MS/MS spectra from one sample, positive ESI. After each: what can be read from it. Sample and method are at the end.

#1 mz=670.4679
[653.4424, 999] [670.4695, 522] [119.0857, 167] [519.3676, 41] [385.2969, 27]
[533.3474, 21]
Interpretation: C40H64NO7+; most likely C40H60O7 as [M+NH4]+. No structure assigned. Estimated probability 0.79. It comes off at 322 s.
Structure candidates for C40H60O7 [M+NH4]+, most likely first: CCCCCCCCCCCCCCCCCC(=O)OCC(O)C1OC(c2ccc(C)cc2)OC2COC(c3ccc(C)cc3)OC21 (30%) | CCCCCCCCCCCCCCCCCC(=O)OCC(O)C1OC(c2ccc(C)c(C)c2)OC2COC(c3ccccc3)OC21 (in silico) (3%) | CCCCCCCCCCCCCCCC(=O)OCC(O)C1OC(c2ccc(CC)cc2)OC2COC(c3ccc(CC)cc3)OC21 (in silico) (3%) | something else (64%)
Peaks: 119.0857: C9H11+ | 519.3676: C31H51O6+ | 653.4424: C40H61O7+ (loss of NH3) | 670.4695: C40H64NO7+ precursor

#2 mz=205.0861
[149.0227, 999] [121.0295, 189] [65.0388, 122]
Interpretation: Composition C12H13O3+; not identified further. Estimated probability 1.00. It comes off at 324 s.
Structure candidates, most likely first: Monobutyl phthalate, CCCCOC(=O)c1ccccc1C(=O)O as [M+H-H2O]+ (27%) | 4-acetyl-2-prop-2-enoxybenzaldehyde, C=CCOc1cc(C(C)=O)ccc1C=O as [M+H]+ (3%) | something else (70%)
Peaks: 65.0388: C5H5+ | 149.0227: C8H5O3+ (loss of C4H8)

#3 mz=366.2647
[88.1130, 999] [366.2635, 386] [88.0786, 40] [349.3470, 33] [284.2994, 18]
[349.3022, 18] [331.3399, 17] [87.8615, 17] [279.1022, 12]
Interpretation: Tentative composition C21H36NO4+. This scan alone may not settle the call. Estimated probability 0.74. It comes off at 325 s.
Peaks: 88.1130: C5H14N+ | 366.2635: C21H36NO4+ precursor

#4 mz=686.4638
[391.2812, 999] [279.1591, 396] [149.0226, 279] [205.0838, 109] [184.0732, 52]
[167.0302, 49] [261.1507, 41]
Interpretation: Tentative composition C40H64NO8+. This ion alone may not settle the call. It comes off at 327 s.

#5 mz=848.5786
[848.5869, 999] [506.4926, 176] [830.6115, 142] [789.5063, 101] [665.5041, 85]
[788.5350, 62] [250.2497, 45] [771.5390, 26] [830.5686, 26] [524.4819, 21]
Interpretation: Precursor loses H2O to 830.5686, C3H9N to 789.5063. Formula: undetermined. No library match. It comes off at 328 s.

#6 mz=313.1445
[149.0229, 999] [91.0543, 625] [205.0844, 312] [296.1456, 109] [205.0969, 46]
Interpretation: [M+H]+ of C19H20O4; probably Benzyl butyl phthalate, CCCCOC(=O)c1ccccc1C(=O)OCc1ccccc1 or a near isomer. Likely class: Benzene and substituted derivatives. Estimated probability 0.72. It comes off at 329 s.
Structure candidates for C19H20O4 [M+H]+, most likely first: Benzyl butyl phthalate, CCCCOC(=O)c1ccccc1C(=O)OCc1ccccc1 (72%) | something else (28%)
Peaks: 91.0543: C7H7+ | 149.0229: C8H5O3+

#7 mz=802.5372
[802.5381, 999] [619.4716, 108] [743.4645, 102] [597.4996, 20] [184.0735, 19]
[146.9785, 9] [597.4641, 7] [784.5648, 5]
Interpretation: Likely the lipid PC 36:5 (C44H78NO8P, [M+Na]+). Estimated probability 0.85. It comes off at 331 s.
Peaks: 743.4645: C41H69NaO8P+ (loss of C3H9N) | 802.5381: C44H78NNaO8P+ precursor

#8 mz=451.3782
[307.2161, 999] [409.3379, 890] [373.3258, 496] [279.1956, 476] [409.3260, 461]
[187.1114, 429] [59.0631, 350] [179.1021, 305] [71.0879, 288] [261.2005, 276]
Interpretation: Formula: undetermined. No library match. It comes off at 334 s.

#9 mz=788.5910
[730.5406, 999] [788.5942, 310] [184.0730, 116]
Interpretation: Tentative composition C42H83N3O8P+. Estimated probability 0.58. It comes off at 336 s.
Structure candidates for C42H82N3O8P [M+H]+, most likely first: CCCCCCCCCCCCCCCC(=O)OCC(COP(=O)([O-])OCC[N+](C)(C)C)OC(=O)CCCCCCCCCCCCC1(CCCC)N=N1 (14%) | CCCCCCCCCCCCCCCCCC(=O)OCC(COP(=O)([O-])OCC[N+](C)(C)C)OC(=O)CCCCCCCCCCC1(CCCC)N=N1 (5%) | CCCCCCCCCCCCCCCCCC(=O)OCC(COP(=O)([O-])OCC[N+](C)(C)C)OC(=O)CCCCC1(CCCCCCCCCC)N=N1 (3%) | something else (78%)
Peaks: 184.0730: C5H15NO4P+ | 730.5406: C40H77NO8P+ (loss of C2H6N2) | 788.5942: C42H83N3O8P+ precursor

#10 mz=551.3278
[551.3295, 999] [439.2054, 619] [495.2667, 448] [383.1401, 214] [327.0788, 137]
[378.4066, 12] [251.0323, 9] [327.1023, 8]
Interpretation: Tentatively bis(2,4-ditert-butylphenyl) phenyl phosphate, CC(C)(C)c1ccc(OP(=O)(Oc2ccccc2)Oc2ccc(C(C)(C)C)cc2C(C)(C)C)c(C(C)(C)C)c1 (C34H47O4P, [M+H]+). Likely class: Organic phosphoric acids and derivatives. Estimated probability 0.55. It comes off at 337 s.
Structure candidates for C34H47O4P [M+H]+, most likely first: bis(2,4-ditert-butylphenyl) phenyl phosphate, CC(C)(C)c1ccc(OP(=O)(Oc2ccccc2)Oc2ccc(C(C)(C)C)cc2C(C)(C)C)c(C(C)(C)C)c1 (55%) | something else (45%)
Peaks: 327.0788: C18H16O4P+ | 383.1401: C22H24O4P+ | 439.2054: C26H32O4P+ | 495.2667: C30H40O4P+ (loss of C4H8) | 551.3295: C34H48O4P+ precursor

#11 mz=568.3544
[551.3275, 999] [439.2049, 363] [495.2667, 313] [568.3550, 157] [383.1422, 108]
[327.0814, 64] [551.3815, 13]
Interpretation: C34H51NO4P+; most likely C34H47O4P as [M+NH4]+. No structure assigned. Estimated probability 0.90. It comes off at 337 s.
Structure candidates for C34H47O4P [M+NH4]+, most likely first: bis(2,4-ditert-butylphenyl) phenyl phosphate, CC(C)(C)c1ccc(OP(=O)(Oc2ccccc2)Oc2ccc(C(C)(C)C)cc2C(C)(C)C)c(C(C)(C)C)c1 (22%) | CC(C)(C)c1ccc(OP(=O)(Oc2ccc(C(C)(C)C)cc2)Oc2ccc(C(C)(C)C)cc2C(C)(C)C)cc1 (in silico) (12%) | something else (66%)
Peaks: 383.1422: C22H24O4P+ | 439.2049: C26H32O4P+ | 495.2667: C30H40O4P+ (loss of C4H11N) | 551.3275: C34H48O4P+ (loss of NH3) | 568.3550: C34H51NO4P+ precursor

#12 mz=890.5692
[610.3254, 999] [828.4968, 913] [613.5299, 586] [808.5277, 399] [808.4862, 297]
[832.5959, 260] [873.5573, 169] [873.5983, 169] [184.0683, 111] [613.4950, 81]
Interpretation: Tentative composition C46H85NO13P+. This scan alone may not settle the call. Estimated probability 0.70. It comes off at 339 s.
Peaks: 613.5299: C37H74O4P+ | 808.4862: C44H73O11P+• | 808.5277: C45H77O10P+• | 828.4968: C43H75NO12P+ (loss of C3H10O)

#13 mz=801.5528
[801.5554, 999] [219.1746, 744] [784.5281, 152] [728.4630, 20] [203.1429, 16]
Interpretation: Tentatively Irganox 3114, CC(C)(C)c1cc(Cn2c(=O)n(Cc3cc(C(C)(C)C)c(O)c(C(C)(C)C)c3)c(=O)n(Cc3cc(C(C)(C)C)c(O)c(C(C)(C)C)c3)c2=O)cc(C(C)(C)C)c1O (C48H69N3O6, [M+NH4]+). Likely class: Benzene and substituted derivatives. Estimated probability 0.65. It comes off at 346 s.
Structure candidates for C48H69N3O6 [M+NH4]+, most likely first: Irganox 3114, CC(C)(C)c1cc(Cn2c(=O)n(Cc3cc(C(C)(C)C)c(O)c(C(C)(C)C)c3)c(=O)n(Cc3cc(C(C)(C)C)c(O)c(C(C)(C)C)c3)c2=O)cc(C(C)(C)C)c1O (65%) | something else (35%)
Peaks: 219.1746: C15H23O+ | 784.5281: C48H70N3O6+ (loss of NH3) | 801.5554: C48H73N4O6+ precursor

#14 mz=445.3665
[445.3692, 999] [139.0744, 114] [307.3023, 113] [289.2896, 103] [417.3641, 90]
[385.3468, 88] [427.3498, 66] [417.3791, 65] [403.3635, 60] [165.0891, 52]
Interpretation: Tentative composition C29H49O3+. This scan alone may not settle the call. It comes off at 357 s.

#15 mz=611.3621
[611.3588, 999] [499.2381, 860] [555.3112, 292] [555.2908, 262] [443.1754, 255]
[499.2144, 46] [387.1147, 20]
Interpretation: C28H52N4NaO9+; most likely C28H52N4O9 as [M+Na]+. No structure assigned. Estimated probability 0.83. It comes off at 360 s.
Structure candidates for C28H52N4O9 [M+Na]+, most likely first: CC(C)(C)OC(=O)CN1CCN(CC(=O)O)CC[N+]([O-])(CC(=O)OC(C)(C)C)CCN(CC(=O)OC(C)(C)C)CC1 (in silico) (19%) | something else (81%)
Peaks: 443.1754: C16H28N4NaO9+ | 499.2381: C20H36N4NaO9+ | 555.3112: C25H46N3NaO9+• | 611.3588: C28H52N4NaO9+ precursor

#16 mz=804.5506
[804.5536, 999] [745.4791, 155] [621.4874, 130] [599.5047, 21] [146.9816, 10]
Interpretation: C44H80NNaO8P+; most likely C44H80NO8P as [M+Na]+. No structure assigned. Likely class: Glycerophospholipids. Estimated probability 0.74. It comes off at 361 s.
Peaks: 146.9816: C2H5NaO4P+ | 599.5047: C39H67O4+ | 745.4791: C41H71NaO8P+ (loss of C3H9N) | 804.5536: C44H80NNaO8P+ precursor

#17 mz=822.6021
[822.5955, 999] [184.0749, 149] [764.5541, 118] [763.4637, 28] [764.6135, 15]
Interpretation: C47H85NO8P+; most likely C47H84NO8P as [M+H]+. No structure assigned. Likely class: Glycerophospholipids. This scan alone may not settle the call. Estimated probability 0.72. It comes off at 364 s.
Peaks: 184.0749: C12H10NO+ | 764.5541: C44H79NO7P+ (loss of C3H6O) | 822.5955: C47H85NO8P+ precursor

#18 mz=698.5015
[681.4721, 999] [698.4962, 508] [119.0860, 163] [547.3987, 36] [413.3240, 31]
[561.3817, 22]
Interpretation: Tentative composition C42H68NO7+. Estimated probability 0.58. It comes off at 367 s.
Structure candidates for C42H64O7 [M+NH4]+, most likely first: CCCCCCCCCCCCCCCCCC(=O)OCC(O)C1OC(c2ccc(C)c(C)c2)OC2COC(c3ccc(C)c(C)c3)OC21 (14%) | something else (86%)
Peaks: 119.0860: C9H11+ | 681.4721: C42H65O7+ (loss of NH3) | 698.4962: C42H68NO7+ precursor

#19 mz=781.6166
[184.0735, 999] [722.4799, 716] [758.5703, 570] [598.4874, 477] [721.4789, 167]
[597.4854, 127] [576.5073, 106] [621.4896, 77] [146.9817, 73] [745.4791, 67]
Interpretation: Lipid SM 40:4;O2 (C45H85N2O6P, [M+H]+); chains and positions are not fixed. It comes off at 372 s.

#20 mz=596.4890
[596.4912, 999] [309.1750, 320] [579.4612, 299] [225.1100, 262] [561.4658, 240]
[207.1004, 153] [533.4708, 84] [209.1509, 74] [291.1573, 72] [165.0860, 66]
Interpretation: C35H66NO6+; most likely C35H62O6 as [M+NH4]+. No structure assigned. It comes off at 385 s.

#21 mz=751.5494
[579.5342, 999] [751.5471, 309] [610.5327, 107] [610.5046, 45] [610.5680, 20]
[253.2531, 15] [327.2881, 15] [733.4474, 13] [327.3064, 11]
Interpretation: Tentative composition C40H80O10P+. It comes off at 385 s.
Peaks: 579.5342: C37H71O4+ | 751.5471: C40H80O10P+ precursor

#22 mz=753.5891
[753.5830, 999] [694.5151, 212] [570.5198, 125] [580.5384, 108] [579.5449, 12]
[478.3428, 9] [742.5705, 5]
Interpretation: C41H83N2NaO6P+; most likely C41H83N2O6P as [M+Na]+. No structure assigned. Likely class: Sphingolipids. Estimated probability 0.86. It comes off at 393 s.
Peaks: 478.3428: C26H50NNaO3P+ | 570.5198: C36H69NNaO2+ | 694.5151: C38H74NNaO6P+ (loss of C3H9N) | 753.5830: C41H83N2NaO6P+ precursor

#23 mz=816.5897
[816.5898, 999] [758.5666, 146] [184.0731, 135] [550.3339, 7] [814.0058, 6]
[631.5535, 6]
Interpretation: Tentative composition C46H84NNaO7P+. This scan alone may not settle the call. It comes off at 393 s.

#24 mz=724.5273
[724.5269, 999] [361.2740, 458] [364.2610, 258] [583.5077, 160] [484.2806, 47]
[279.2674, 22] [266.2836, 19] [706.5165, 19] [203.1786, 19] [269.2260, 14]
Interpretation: A weak lead: PE O-36:5, C41H74NO7P, [M+H]+. Estimated probability 0.59. It comes off at 398 s.
Peaks: 203.1786: C15H23+ | 266.2836: C18H36N+ | 279.2674: C19H35O+ | 361.2740: C23H37O3+ | 364.2610: C18H39NO4P+ | 484.2806: C25H43NO6P+ | 583.5077: C39H67O3+ | 706.5165: C41H73NO6P+ (loss of H2O) | 724.5269: C41H75NO7P+ precursor

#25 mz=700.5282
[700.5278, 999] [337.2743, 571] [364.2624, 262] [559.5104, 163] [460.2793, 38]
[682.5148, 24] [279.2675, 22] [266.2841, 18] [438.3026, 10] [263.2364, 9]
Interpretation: A weak lead: PE O-34:3, C39H74NO7P, [M+H]+. Estimated probability 0.58. It comes off at 403 s.
Peaks: 337.2743: C21H37O3+ | 460.2793: C23H43NO6P+ | 559.5104: C37H67O3+ | 682.5148: C39H73NO6P+ (loss of H2O) | 700.5278: C39H75NO7P+ precursor

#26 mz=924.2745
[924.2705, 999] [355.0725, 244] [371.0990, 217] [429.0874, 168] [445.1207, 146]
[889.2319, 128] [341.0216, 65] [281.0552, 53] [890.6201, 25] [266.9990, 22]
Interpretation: Reads as siloxane background ion. Estimated probability 0.95. It comes off at 405 s.

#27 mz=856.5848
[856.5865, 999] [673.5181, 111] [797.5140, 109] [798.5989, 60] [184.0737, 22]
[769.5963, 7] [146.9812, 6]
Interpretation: C48H84NNaO8P+; most likely C48H84NO8P as [M+Na]+. No structure assigned. It comes off at 407 s.

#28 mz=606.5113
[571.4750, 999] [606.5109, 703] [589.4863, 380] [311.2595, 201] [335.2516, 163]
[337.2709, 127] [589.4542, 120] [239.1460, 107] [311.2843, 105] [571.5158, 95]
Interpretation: Tentative composition C37H68NO5+. It comes off at 408 s.
Peaks: 311.2595: C19H35O3+ | 571.4750: C37H63O4+ (loss of H2O + NH3) | 606.5109: C37H68NO5+ precursor

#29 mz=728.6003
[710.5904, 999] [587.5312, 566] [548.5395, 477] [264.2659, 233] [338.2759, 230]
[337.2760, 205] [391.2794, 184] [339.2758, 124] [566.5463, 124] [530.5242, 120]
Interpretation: C42H82NO8+; most likely C42H81NO8 as [M+H]+. No structure assigned. Likely class: Sphingolipids. Estimated probability 0.88. It comes off at 408 s.
Peaks: 337.2760: C24H35N+• | 548.5395: C36H70NO2+ | 710.5904: C42H80NO7+ (loss of H2O)

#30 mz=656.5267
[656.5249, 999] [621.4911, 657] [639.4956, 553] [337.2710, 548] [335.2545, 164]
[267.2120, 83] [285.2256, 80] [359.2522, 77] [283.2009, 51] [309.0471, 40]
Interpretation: C41H70NO5+; most likely C41H66O5 as [M+NH4]+. No structure assigned. Likely class: Glycerolipids. This scan alone may not settle the call. Estimated probability 0.93. It comes off at 413 s.
Peaks: 267.2120: C20H27+ | 621.4911: C41H65O4+ (loss of H2O + NH3) | 639.4956: C41H67O5+ (loss of NH3) | 656.5249: C41H70NO5+ precursor

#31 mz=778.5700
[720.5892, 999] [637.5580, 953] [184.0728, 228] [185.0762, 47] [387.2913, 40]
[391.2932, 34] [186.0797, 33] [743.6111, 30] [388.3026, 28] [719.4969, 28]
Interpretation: Tentative composition C45H81NO7P+. This scan alone may not settle the call. Estimated probability 0.60. It comes off at 418 s.
Peaks: 184.0728: C5H15NO4P+ | 637.5580: C43H73O3+

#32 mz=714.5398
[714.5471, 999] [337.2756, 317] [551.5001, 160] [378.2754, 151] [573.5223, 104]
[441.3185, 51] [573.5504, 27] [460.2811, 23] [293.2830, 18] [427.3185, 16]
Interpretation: Tentative composition C40H77NO7P+. It comes off at 423 s.
Peaks: 293.2830: C20H37O+ | 378.2754: C19H41NO4P+ | 427.3185: C21H48O6P+ | 460.2811: C23H43NO6P+ | 551.5001: C35H67O4+ | 573.5223: C38H69O3+ | 714.5471: C40H77NO7P+ precursor

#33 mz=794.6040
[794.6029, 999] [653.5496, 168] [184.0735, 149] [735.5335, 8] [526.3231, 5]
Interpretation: C46H85NO7P+; most likely C46H84NO7P as [M+H]+. No structure assigned. Likely class: Glycerophospholipids. Estimated probability 0.84. It comes off at 432 s.
Peaks: 184.0735: C5H15NO4P+ | 735.5335: C43H76O7P+ (loss of C3H9N) | 794.6029: C46H85NO7P+ precursor

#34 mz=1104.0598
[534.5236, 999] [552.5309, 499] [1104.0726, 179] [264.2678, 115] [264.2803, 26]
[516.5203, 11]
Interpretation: Tentative composition C70H139N2O6+. Some main peaks are unassigned, so the spectrum may be mixed. It comes off at 433 s.

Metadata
Run type: pooled QC
Study: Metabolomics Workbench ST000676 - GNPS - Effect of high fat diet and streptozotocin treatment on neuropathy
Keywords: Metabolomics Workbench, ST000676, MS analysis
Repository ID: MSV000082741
